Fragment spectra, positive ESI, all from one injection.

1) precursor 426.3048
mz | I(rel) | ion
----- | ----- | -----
363.211 | 496 | 
363.175 | 310 | 
337.123 | 400 | 
307.150 | 474 | 
293.134 | 524 | 
279.119 | 353 | 
279.094 | 804 | 
235.092 | 368 | 
223.093 | 405 | 
221.114 | 356 | 
207.098 | 364 | 
195.061 | 244 | 
193.082 | 504 | 
179.068 | 260 | 
168.214 | 268 | 
151.072 | 265 | 
122.119 | 227 | 
121.100 | 386 | 
101.059 | 10000 | C5H9O2+
87.043 | 431 | C4H7O2+
66.887 | 240 | 
59.049 | 266 | 
Assignment: C20H44NO8+; most likely C20H40O8 as [M+NH4]+. No structure assigned. This scan alone may not settle the call. Confidence 0.85. Eluted at 7.3 min.
Chance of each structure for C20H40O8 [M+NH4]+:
- CC(=O)OCC(C)OCC(C)OCC(C)OCC(C)OCC(C)OCC(C)O (in silico): 10%
- CC(=O)OC(C)COC(C)COC(C)COC(C)COC(C)COC(C)CO (in silico): 3%
- something else: 87%

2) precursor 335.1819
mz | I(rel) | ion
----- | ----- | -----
335.182 | 10000 | precursor
317.210 | 374 | 
317.173 | 250 | 
303.157 | 133 | 
299.199 | 244 | 
293.136 | 308 | C14H22NaO5+ (loss of C3H6)
289.216 | 137 | 
289.180 | 120 | 
279.086 | 97 | 
275.161 | 228 | C15H24NaO3+ (loss of C2H4O2)
271.205 | 381 | 
253.194 | 98 | 
221.153 | 221 | C14H21O2+ (loss of C3H7NaO3)
206.037 | 172 | 
195.100 | 99 | C11H15O3+ (loss of C6H13NaO2)
193.085 | 448 | C11H13O3+ (loss of C6H15NaO2)
183.101 | 1039 | C10H15O3+ (loss of C7H13NaO2)
165.091 | 566 | C10H13O2+ (loss of C7H15NaO3)
151.112 | 173 | C10H15O+ (loss of C7H13NaO4)
137.096 | 177 | C9H13O+ (loss of C8H15NaO4)
123.080 | 134 | C8H11O+
109.101 | 140 | C8H13+
Assignment: Ion formula probably C17H28NaO5+. This ion alone may not settle the call. Confidence 0.56. Eluted at 7.3 min.

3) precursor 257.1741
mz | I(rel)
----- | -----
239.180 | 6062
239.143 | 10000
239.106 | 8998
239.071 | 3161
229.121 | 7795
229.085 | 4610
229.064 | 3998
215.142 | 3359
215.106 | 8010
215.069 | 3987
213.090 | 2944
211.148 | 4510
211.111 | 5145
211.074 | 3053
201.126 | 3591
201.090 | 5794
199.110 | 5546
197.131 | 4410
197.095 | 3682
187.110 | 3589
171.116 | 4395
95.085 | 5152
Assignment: Ion formula probably C14H25O4+. This spectrum alone may not be enough to confirm it. Eluted at 7.5 min.

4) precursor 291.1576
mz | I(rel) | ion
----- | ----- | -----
291.156 | 10000 | precursor
273.185 | 564 | 
273.148 | 236 | C17H21O3+ (loss of H2O)
263.200 | 110 | 
255.174 | 108 | 
249.185 | 90 | 
245.190 | 175 | 
245.154 | 164 | C16H21O2+ (loss of CH2O2)
231.173 | 114 | 
231.137 | 196 | C15H19O2+ (loss of C2H4O2)
231.101 | 101 | C14H15O3+ (loss of C3H8O)
179.106 | 105 | C11H15O2+ (loss of C6H8O2)
175.112 | 96 | C12H15O+ (loss of C5H8O3)
173.131 | 117 | C13H17+ (loss of C4H6O4)
163.075 | 91 | C10H11O2+ (loss of C7H12O2)
147.117 | 117 | C11H15+ (loss of C6H8O4)
135.080 | 139 | C9H11O+ (loss of C8H12O3)
123.080 | 103 | C8H11O+ (loss of C9H12O3)
121.101 | 94 | C9H13+ (loss of C8H10O4)
119.085 | 92 | C9H11+ (loss of C8H12O4)
109.101 | 91 | C8H13+ (loss of C9H10O4)
95.085 | 107 | C7H11+ (loss of C10H12O4)
Assignment: Ion formula probably C17H23O4+. This scan alone may not settle the call. Confidence 0.73. Eluted at 7.5 min.

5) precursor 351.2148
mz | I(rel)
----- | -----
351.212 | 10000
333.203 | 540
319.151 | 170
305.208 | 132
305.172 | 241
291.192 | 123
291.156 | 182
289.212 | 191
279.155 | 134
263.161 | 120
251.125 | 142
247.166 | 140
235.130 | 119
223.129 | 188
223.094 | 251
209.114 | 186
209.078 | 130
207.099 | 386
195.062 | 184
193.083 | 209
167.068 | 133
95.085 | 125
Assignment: Mass differences fit H2O to 333.203, CH2O2 to 305.208, C2H6O to 305.172. By mass alone: 95.085 C7H11+. Formula: undetermined. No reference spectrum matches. Eluted at 7.6 min.

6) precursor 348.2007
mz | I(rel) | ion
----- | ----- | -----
113.059 | 10000 | C6H9O2+
Assignment: Ion formula probably C16H30NO7+. Confidence 0.85. Eluted at 7.6 min.

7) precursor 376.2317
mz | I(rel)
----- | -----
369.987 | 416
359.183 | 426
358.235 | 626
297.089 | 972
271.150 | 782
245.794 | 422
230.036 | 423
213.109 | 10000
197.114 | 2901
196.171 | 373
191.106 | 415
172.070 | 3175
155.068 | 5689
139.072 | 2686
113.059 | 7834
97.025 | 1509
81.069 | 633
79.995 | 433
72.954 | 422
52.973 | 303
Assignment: By mass alone: 113.059 C6H9O2+, 81.069 C6H9+. Formula: undetermined. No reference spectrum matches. Eluted at 7.6 min.

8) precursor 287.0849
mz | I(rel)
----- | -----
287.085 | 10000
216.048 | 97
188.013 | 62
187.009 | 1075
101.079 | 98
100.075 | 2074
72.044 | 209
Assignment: By mass alone: 100.075 C5H10NO+, 72.044 C3H6NO+. Formula: undetermined. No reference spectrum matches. Eluted at 7.7 min.

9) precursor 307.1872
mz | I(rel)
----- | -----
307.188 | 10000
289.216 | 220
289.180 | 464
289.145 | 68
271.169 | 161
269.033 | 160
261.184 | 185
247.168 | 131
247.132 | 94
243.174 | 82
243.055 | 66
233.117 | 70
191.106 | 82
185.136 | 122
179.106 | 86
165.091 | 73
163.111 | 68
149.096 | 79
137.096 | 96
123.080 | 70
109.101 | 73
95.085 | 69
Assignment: Ion formula probably C16H28NaO4+. This spectrum alone may not be enough to confirm it. Eluted at 7.7 min.

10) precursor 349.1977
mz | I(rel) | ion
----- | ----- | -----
349.198 | 10000 | precursor
331.225 | 189 | 
331.188 | 263 | 
317.173 | 57 | 
313.214 | 74 | 
305.207 | 83 | C17H30NaO3+ (loss of CO2)
303.193 | 149 | 
291.155 | 118 | C15H24NaO4+ (loss of C3H6O)
289.176 | 199 | C16H26NaO3+ (loss of C2H4O2)
285.184 | 83 | 
261.146 | 59 | C14H22NaO3+ (loss of C4H8O2)
221.115 | 54 | 
207.098 | 99 | C10H16NaO3+ (loss of C8H14O2)
179.105 | 61 | C11H15O2+ (loss of C7H15NaO3)
153.090 | 53 | C9H13O2+ (loss of C9H17NaO3)
149.095 | 64 | C10H13O+
149.022 | 82 | C8H5O3+
135.079 | 55 | C9H11O+
123.080 | 59 | C8H11O+
121.100 | 56 | C9H13+
109.100 | 67 | C8H13+
97.064 | 53 | C6H9O+
Assignment: C18H30NaO5+; most likely C18H30O5 as [M+Na]+. No structure assigned. Confidence 0.90. Eluted at 7.8 min.

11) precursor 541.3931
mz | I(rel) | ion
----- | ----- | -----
401.302 | 389 | 
325.167 | 396 | 
309.131 | 624 | 
239.126 | 368 | 
233.174 | 738 | C12H25O4+
229.141 | 670 | 
213.112 | 368 | 
207.062 | 397 | 
205.084 | 698 | C12H13O3+
195.098 | 374 | 
175.132 | 1960 | C9H19O3+
157.121 | 548 | C9H17O2+
137.097 | 374 | 
123.955 | 378 | 
123.080 | 596 | C8H11O+
117.091 | 10000 | C6H13O2+
115.075 | 1754 | C6H11O2+
95.086 | 388 | 
81.070 | 337 | 
59.050 | 7832 | C3H7O+
59.047 | 2666 | 
57.034 | 668 | C3H5O+
Assignment: Likely PPG (9), CC(O)COC(C)COC(C)COC(C)COC(C)COC(C)COC(C)COC(C)COC(C)CO (C27H56O10, [M+H]+). This scan alone may not settle the call. Confidence 0.86. Eluted at 7.8 min.
Chance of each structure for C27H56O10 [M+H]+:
- PPG (9), CC(O)COC(C)COC(C)COC(C)COC(C)COC(C)COC(C)COC(C)COC(C)CO: 86%
- something else: 14%

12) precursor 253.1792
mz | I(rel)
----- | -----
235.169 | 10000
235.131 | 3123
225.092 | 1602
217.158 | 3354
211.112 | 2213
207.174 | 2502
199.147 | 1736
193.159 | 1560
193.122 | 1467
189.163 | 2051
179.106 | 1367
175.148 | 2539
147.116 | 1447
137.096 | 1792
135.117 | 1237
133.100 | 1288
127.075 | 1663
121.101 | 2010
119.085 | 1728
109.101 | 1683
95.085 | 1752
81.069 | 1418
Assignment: Mass differences fit H2O to 235.169, 2 H2O to 217.158, CH2O2 to 207.174, CH2O2 + H2O to 189.163. By mass alone: 147.116 C11H15+, 137.096 C9H13O+, 135.117 C10H15+, 133.100 C10H13+, 127.075 C7H11O2+, 121.101 C9H13+, 119.085 C9H11+, 109.101 C8H13+, 95.085 C7H11+, 81.069 C6H9+. Formula: undetermined. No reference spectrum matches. Eluted at 7.9 min.

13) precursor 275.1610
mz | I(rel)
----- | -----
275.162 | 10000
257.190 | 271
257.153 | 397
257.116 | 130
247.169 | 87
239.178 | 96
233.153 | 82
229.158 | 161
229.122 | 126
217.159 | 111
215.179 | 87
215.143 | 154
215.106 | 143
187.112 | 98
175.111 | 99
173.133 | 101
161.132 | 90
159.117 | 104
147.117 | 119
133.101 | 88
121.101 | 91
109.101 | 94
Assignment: The ion is C15H24NaO3+. This ion alone may not settle the call. Eluted at 7.9 min.

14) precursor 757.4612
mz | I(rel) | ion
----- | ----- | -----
757.462 | 10000 | precursor
739.450 | 2681 | C42H63N2O9+ (loss of H2O)
722.416 | 251 | 
697.440 | 8350 | C40H61N2O8+ (loss of C2H4O2)
693.359 | 336 | 
679.431 | 2416 | C40H59N2O7+ (loss of C2H6O3)
661.411 | 469 | 
583.335 | 266 | 
522.388 | 219 | 
498.013 | 247 | 
420.770 | 255 | 
395.465 | 255 | 
394.209 | 259 | 
331.273 | 231 | 
282.349 | 256 | 
245.835 | 220 | 
226.779 | 246 | 
223.198 | 254 | 
189.937 | 233 | 
139.037 | 220 | 
109.064 | 225 | 
71.091 | 214 | 
Assignment: C42H65N2O10+; most likely C42H64N2O10 as [M+H]+. No structure assigned. Confidence 0.71. Eluted at 8.1 min.
Chance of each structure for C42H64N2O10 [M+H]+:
- CNCCNCC1(O)C2OC(=O)C=C2C2C(CC3(O)C2(C)CCC2C3(O)CC3CC(C(C)C4CCCC4)CCC4C(O)CCC2(C=O)C34OC(C)=O)C1O (in silico): 5%
- CNCCNCC1(O)C2OC(=O)C=C2C2C(CC3(OC(C)=O)C2(C)CCC2C3(O)CC3CC(C(C)C4CCCC4)CCC4C(O)CCC2(C=O)C34O)C1O (in silico): 3%
- CNCCNCC1(O)C2OC(=O)C=C2C2C(CC3(O)C2(C)CCC2C3(O)CC3CC(C(C)C4CCCC4)CCC4C(OC(C)=O)CCC2(C=O)C34O)C1O (in silico): 3%
- something else: 89%

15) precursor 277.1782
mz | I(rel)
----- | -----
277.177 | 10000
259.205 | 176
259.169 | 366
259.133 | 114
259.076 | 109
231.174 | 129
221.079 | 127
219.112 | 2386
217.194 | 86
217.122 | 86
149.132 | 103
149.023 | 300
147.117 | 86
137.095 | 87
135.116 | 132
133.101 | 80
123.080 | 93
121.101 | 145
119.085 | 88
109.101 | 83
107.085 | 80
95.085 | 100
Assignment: By mass alone: 135.116 C10H15+, 121.101 C9H13+. Formula: undetermined. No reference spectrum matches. Eluted at 8.1 min.

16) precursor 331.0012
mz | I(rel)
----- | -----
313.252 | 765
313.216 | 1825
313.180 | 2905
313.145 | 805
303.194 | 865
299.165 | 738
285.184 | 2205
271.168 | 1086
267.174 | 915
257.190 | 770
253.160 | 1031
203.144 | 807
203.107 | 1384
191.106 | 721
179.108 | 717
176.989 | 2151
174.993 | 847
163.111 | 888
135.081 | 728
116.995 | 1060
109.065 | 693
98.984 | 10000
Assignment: By mass alone: 109.065 C7H9O+. Formula: undetermined. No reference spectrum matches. Eluted at 8.2 min.

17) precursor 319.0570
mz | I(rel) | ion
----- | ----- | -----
319.057 | 10000 | precursor
256.117 | 130 | 
255.114 | 1035 | C10H20N2NaO2S+ (loss of S2)
248.021 | 199 | 
218.981 | 112 | 
188.017 | 1046 | C5H11NNaOS2+ (loss of C5H9NOS)
187.009 | 5127 | 
155.037 | 583 | 
154.030 | 245 | C5H9NNaOS+ (loss of C5H11NOS2)
100.075 | 1396 | C5H10NO+
95.070 | 106 | 
72.044 | 145 | 
Assignment: C10H20N2NaO2S3+; most likely C10H20N2O2S3 as [M+Na]+. No structure assigned. Confidence 0.80. Eluted at 8.2 min.
Chance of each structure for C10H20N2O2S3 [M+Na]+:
- CCN(CC)C(=O)SSSC(=O)N(CC)CC (in silico): 20%
- something else: 80%

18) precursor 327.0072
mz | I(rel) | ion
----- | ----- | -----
309.186 | 1154 | 
309.149 | 804 | 
299.164 | 4250 | 
283.169 | 616 | 
281.152 | 1206 | 
267.137 | 2833 | 
267.101 | 456 | 
239.107 | 524 | 
225.128 | 723 | 
189.113 | 492 | 
174.992 | 2225 | 
161.132 | 441 | 
153.092 | 489 | 
139.111 | 447 | C9H15O+ (loss of H4Cl3O3P)
137.096 | 470 | C9H13O+ (loss of H6Cl3O3P)
125.096 | 814 | C8H13O+
121.101 | 457 | C9H13+
116.994 | 1121 | 
109.101 | 890 | C8H13+
98.984 | 10000 | 
97.101 | 523 | C7H13+
95.085 | 761 | C7H11+
Assignment: Ion formula probably C9H19Cl3O4P+. Confidence 0.85. Eluted at 8.2 min.

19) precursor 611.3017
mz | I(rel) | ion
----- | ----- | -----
611.301 | 10000 | precursor
437.213 | 3142 | C21H34NaO8+ (loss of C8H14O4)
424.199 | 197 | 
423.198 | 6494 | C20H32NaO8+ (loss of C9H16O4)
415.229 | 192 | 
401.215 | 346 | C20H33O8+
249.109 | 261 | C12H18NaO4+
227.128 | 811 | C12H19O4+
213.112 | 360 | C11H17O4+
211.094 | 2273 | C9H16NaO4+
197.078 | 1174 | C8H14NaO4+
193.083 | 198 | 
189.111 | 227 | 
171.100 | 130 | 
Assignment: Ion formula probably C29H48NaO12+. Eluted at 8.2 min.

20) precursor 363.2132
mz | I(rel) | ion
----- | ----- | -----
363.214 | 10000 | precursor
345.242 | 212 | 
345.205 | 304 | 
345.170 | 109 | 
331.189 | 88 | 
331.153 | 103 | 
321.167 | 145 | C16H26NaO5+ (loss of C3H6)
319.225 | 107 | 
319.188 | 88 | 
317.209 | 163 | 
303.194 | 258 | C19H27O3+ (loss of H5NaO2)
303.157 | 116 | 
289.179 | 85 | C18H25O3+ (loss of CH7NaO2)
275.164 | 79 | 
266.092 | 139 | 
205.122 | 80 | C13H17O2+ (loss of C6H15NaO3)
186.128 | 118 | 
151.075 | 98 | C9H11O2+
147.117 | 88 | C11H15+
109.101 | 90 | C8H13+
107.086 | 104 | C8H11+
95.085 | 86 | C7H11+
Assignment: C19H32NaO5+; most likely C19H32O5 as [M+Na]+. No structure assigned. This scan alone may not settle the call. Confidence 0.74. Eluted at 8.3 min.

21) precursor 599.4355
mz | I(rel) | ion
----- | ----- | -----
567.275 | 2254 | 
411.225 | 2367 | 
391.184 | 805 | 
353.195 | 1315 | 
337.761 | 819 | 
327.140 | 1565 | 
309.130 | 1551 | 
261.925 | 968 | 
227.126 | 1231 | 
227.088 | 977 | 
207.100 | 1154 | C12H15O3+
199.059 | 798 | C9H11O5+
193.086 | 928 | 
175.132 | 1312 | C9H19O3+
117.091 | 10000 | C6H13O2+
115.075 | 2042 | C6H11O2+
77.935 | 913 | 
59.050 | 8599 | C3H7O+
59.047 | 1989 | 
57.034 | 771 | C3H5O+
53.926 | 869 | 
Assignment: Likely PPG (10), CC(O)COC(C)COC(C)COC(C)COC(C)COC(C)COC(C)COC(C)COC(C)COC(C)CO (C30H62O11, [M+H]+). This scan alone may not settle the call. Confidence 0.78. Eluted at 8.4 min.
Chance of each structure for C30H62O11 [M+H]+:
- PPG (10), CC(O)COC(C)COC(C)COC(C)COC(C)COC(C)COC(C)COC(C)COC(C)COC(C)CO: 78%
- CC(O)COC(C)COC(C)COC(C)COC(C)COCC(C)OCC(C)OCC(C)OCC(C)OCC(C)O: 12%
- something else: 10%

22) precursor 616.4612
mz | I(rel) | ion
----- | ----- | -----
233.174 | 773 | C12H25O4+
175.132 | 2803 | C9H19O3+
157.123 | 449 | C9H17O2+
133.086 | 371 | 
117.091 | 10000 | C6H13O2+
115.075 | 1624 | C6H11O2+
101.096 | 419 | C6H13O+
99.081 | 568 | C6H11O+
87.045 | 310 | 
59.050 | 5278 | 
59.047 | 1978 | 
57.034 | 443 | 
Assignment: Tentatively PPG (10), CC(O)COC(C)COC(C)COC(C)COC(C)COC(C)COC(C)COC(C)COC(C)COC(C)CO (C30H62O11, [M+NH4]+). Likely class: Organooxygen compounds. Confidence 0.65. Eluted at 8.4 min.
Chance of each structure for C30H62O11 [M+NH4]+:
- PPG (10), CC(O)COC(C)COC(C)COC(C)COC(C)COC(C)COC(C)COC(C)COC(C)COC(C)CO: 65%
- CC(O)COC(C)COC(C)COC(C)COC(C)COCC(C)OCC(C)OCC(C)OCC(C)OCC(C)O: 7%
- something else: 28%

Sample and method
Source given for the study: environmental samples
MS platform: LTQ Orbitrap Elite
Preparation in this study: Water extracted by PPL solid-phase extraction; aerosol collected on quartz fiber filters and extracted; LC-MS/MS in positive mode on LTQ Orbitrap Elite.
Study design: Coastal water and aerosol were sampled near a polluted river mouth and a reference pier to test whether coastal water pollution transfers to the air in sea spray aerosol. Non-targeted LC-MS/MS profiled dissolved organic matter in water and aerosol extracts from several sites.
Sample: method: LC-MS/MS positive mode, LTQ Orbitrap Elite; material: aerosol; latitude and longitude as deposited: 32.63 N, 117.14 W; setting: coastal air
Title: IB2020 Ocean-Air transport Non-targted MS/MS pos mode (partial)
